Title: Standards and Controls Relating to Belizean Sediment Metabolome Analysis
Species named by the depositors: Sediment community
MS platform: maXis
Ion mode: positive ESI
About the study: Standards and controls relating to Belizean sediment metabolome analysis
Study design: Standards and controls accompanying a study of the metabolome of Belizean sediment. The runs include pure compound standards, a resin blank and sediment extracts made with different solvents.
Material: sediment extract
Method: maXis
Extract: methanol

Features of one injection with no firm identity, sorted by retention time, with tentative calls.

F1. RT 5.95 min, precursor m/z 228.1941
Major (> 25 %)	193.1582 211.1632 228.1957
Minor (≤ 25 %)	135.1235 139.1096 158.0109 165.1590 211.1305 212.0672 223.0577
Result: The ion is C13H26NO2+. A better scan would help confirm this.

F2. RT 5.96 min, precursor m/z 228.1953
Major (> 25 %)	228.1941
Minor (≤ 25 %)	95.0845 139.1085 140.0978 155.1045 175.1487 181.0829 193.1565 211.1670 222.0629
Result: The ion is C13H26NO2+.

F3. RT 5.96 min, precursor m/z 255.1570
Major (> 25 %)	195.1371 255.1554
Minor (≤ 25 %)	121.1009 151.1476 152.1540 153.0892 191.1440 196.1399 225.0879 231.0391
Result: Small ions: 151.1476 C11H19+, 121.1009 C9H13+.

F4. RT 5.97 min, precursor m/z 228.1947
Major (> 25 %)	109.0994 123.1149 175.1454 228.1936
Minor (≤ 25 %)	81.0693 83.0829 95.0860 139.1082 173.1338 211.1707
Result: Best ion formula, uncertain: C13H26NO2+. Much of the strong signal is not assigned to this ion.

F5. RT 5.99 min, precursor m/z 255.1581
Major (> 25 %)	195.1371 [C12H19O2+ (C2H4O2 lost)] 255.1587 [C14H23O4+ precursor]
Minor (≤ 25 %)	109.1001 [C8H13+ (C6H10O4 lost)] 125.0573 149.1305 [C11H17+ (C3H6O4 lost)] 151.1456 191.1454 196.1389 237.1452 237.1814
Result: Best ion formula, uncertain: C14H23O4+. Estimated probability 0.84.

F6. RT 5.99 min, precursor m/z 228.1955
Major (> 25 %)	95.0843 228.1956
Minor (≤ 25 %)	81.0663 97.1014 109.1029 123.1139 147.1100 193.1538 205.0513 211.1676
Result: The ion is C13H26NO2+.

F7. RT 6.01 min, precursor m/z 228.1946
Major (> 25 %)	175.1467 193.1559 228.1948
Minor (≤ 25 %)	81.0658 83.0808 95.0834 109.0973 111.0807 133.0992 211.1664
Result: Neutral losses: NH3 to 211.1664, H2O + NH3 to 193.1559.

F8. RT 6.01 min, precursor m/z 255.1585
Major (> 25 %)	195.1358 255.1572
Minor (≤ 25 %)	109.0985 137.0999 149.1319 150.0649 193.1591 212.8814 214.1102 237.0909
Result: Best ion formula, uncertain: C14H23O4+.
